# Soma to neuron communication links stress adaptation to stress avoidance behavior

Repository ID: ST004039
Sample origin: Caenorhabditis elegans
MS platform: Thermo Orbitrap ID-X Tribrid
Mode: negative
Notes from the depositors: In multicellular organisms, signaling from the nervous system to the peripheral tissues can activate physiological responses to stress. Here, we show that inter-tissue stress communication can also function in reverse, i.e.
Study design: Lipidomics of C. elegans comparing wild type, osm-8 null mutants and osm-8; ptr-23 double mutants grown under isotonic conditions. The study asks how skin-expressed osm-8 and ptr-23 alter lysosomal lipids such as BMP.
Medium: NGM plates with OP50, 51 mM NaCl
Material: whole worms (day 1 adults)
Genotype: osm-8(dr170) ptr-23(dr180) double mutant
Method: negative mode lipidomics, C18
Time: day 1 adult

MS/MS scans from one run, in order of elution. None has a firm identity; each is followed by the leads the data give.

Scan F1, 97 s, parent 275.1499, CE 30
50.967 31
53.965 31
59.014 100 C2H3O2-
138.172 33
143.071 39 C7H11O3-
275.151 70 C13H23O6- (precursor)
Ion formula probably C13H23O6-. Estimated probability 0.85. The spectrum may be mixed.

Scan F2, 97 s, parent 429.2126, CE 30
59.014 100 C2H3O2-
63.930 52
87.009 70 C3H3O3-
124.834 48
211.870 45
Ion formula probably C21H33O9-. Estimated probability 0.64. The spectrum may be mixed.

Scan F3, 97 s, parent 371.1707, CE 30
59.014 100 C2H3O2-
66.514 21
70.265 20
353.035 35
Ion formula probably C18H27O8-. Estimated probability 0.66. The spectrum may be mixed.

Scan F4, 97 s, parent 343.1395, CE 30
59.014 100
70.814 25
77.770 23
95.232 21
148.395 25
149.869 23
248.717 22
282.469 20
Ion formula C16H23O8-; adduct and structure open. Some main peaks are unassigned, so the spectrum may be mixed. The spectrum may be mixed.

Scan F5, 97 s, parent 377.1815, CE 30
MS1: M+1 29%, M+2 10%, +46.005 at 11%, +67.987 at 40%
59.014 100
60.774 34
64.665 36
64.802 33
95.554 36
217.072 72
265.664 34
Ion formula probably C17H29O9-. A better scan would help confirm this. Some main peaks are unassigned, so the spectrum may be mixed.

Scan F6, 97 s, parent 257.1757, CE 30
83.050 100 C5H7O-
88.077 20
97.065 22 C6H9O-
107.142 22
153.093 49 C9H13O2-
257.175 28 C14H25O4- (precursor)
Ion C14H25O4-, likely [M-H]- of C14H26O4; structure open. Estimated probability 0.72. The spectrum may be mixed.

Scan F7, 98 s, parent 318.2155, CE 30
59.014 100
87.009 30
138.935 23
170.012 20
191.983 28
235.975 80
Ion formula probably C20H29O3-. The selected precursor is its M+1 isotope peak. The spectrum may be mixed.

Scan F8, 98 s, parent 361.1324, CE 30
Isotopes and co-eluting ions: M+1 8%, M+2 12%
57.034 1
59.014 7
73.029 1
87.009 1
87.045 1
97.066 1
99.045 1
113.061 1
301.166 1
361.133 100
Ranked ion formulas (unconfirmed): C16H25O7S-, score 0.86; C18H22N2O4P-, score 0.12. Top candidate: [M-H]- of C16H26O7S. If C16H25O7S-: main product ions: 301.166 C15H25O6-, 113.061 C6H9O2-, 99.045 C5H7O2-, 97.066 C6H9O-, 87.045 C4H7O2-, 87.009 C3H3O3-, 73.029 C3H5O2-, 59.014 C2H3O2-, 57.034 C3H5O-.

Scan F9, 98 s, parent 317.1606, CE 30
57.035 24 C3H5O-
59.014 100 C2H3O2-
87.009 29 C3H3O3-
88.041 13
99.045 43 C5H7O2-
111.080 12
113.061 28 C6H9O2-
143.072 12 C7H11O3-
217.072 83 C9H13O6-
234.976 14
235.974 28
317.163 35 C15H25O7- (precursor)
Ion formula probably C15H25O7-. Estimated probability 0.84. The spectrum may be mixed.

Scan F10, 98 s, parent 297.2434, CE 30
59.014 5 C2H3O2-
215.092 4
297.243 100 C18H33O3- (precursor)
Ion C18H33O3-, likely [M-H]- of C18H34O3; structure open. A better scan would help confirm this. Estimated probability 0.74. The spectrum may be mixed.

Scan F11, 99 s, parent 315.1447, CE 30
50.926 9
59.014 100 C2H3O2-
71.050 38 C4H7O-
73.030 14 C3H5O2-
87.009 21 C3H3O3-
91.022 36
97.067 12 C6H9O-
99.045 10 C5H7O2-
103.887 9
256.750 12
271.207 18
315.146 18 C15H23O7- (precursor)
Ion formula probably C15H23O7-. A better scan would help confirm this. Estimated probability 0.86. The spectrum may be mixed.

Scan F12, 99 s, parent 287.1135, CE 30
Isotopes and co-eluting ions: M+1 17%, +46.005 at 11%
59.014 100 C2H3O2-
62.709 15
66.572 13
87.009 16 C3H3O3-
100.366 14
108.266 14
287.114 44 C13H19O7- (precursor)
Ion formula probably C13H19O7-. Estimated probability 0.56.

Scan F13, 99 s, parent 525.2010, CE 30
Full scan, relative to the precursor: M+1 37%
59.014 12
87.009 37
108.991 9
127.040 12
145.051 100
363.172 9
Unknown.

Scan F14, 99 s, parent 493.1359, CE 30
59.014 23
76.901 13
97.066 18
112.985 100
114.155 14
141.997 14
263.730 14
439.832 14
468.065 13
Unknown. The spectrum may be mixed.

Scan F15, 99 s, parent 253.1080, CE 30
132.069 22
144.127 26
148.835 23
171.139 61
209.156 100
Ion formula C13H17O5-; adduct and structure open. Another ion of the same compound would help confirm this. The spectrum may be mixed.

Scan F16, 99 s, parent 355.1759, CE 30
59.014 100 C2H3O2-
108.970 16
119.122 16
295.069 34
Ion formula probably C18H27O7-. Estimated probability 0.80. The spectrum may be mixed.

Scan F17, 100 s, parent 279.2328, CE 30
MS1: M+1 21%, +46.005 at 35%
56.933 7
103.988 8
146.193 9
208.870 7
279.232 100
Ion formula probably C18H31O2-. Another ion of the same compound would help confirm this.

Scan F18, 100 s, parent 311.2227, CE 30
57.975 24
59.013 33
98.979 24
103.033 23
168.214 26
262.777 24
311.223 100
Ion formula probably C18H31O4-. A better scan would help confirm this. The spectrum may be mixed.

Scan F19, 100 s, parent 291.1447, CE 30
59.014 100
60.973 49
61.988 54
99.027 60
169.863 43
Ion formula probably C13H23O7-. A better scan would help confirm this. Some main peaks are unassigned, so the spectrum may be mixed. The spectrum may be mixed.

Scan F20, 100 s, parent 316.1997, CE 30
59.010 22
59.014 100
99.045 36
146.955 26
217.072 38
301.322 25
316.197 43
Ion C20H27O3-, likely [M-H]- of C20H28O3; structure open. The selected precursor is its M+1 isotope peak. Estimated probability 0.76. The spectrum may be mixed.

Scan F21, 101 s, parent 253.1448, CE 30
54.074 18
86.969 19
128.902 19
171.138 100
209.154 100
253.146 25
Ion formula C14H21O4-; adduct and structure open. A better scan would help confirm this. The spectrum may be mixed.

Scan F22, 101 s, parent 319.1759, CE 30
59.014 100 C2H3O2-
64.620 19
73.640 18
87.009 30 C3H3O3-
106.179 19
127.228 21
137.450 18
Ion formula C15H27O7-; adduct and structure open. A better scan would help confirm this. Estimated probability 0.96. The spectrum may be mixed.

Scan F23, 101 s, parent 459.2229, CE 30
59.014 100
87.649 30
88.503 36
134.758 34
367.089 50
Ion formula probably C22H35O10-. A better scan would help confirm this. Some main peaks are unassigned, so the spectrum may be mixed. The spectrum may be mixed.

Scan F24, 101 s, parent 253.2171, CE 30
171.139 57 C10H19O2-
209.154 53 C13H21O2-
253.216 100 C16H29O2- (precursor)
Ion formula C16H29O2-; adduct and structure open. A better scan would help confirm this. Estimated probability 0.98. The spectrum may be mixed.

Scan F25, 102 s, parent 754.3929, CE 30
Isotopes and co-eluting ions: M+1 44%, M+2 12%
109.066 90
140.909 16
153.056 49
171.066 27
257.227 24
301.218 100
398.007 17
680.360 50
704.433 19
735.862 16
Unassigned.
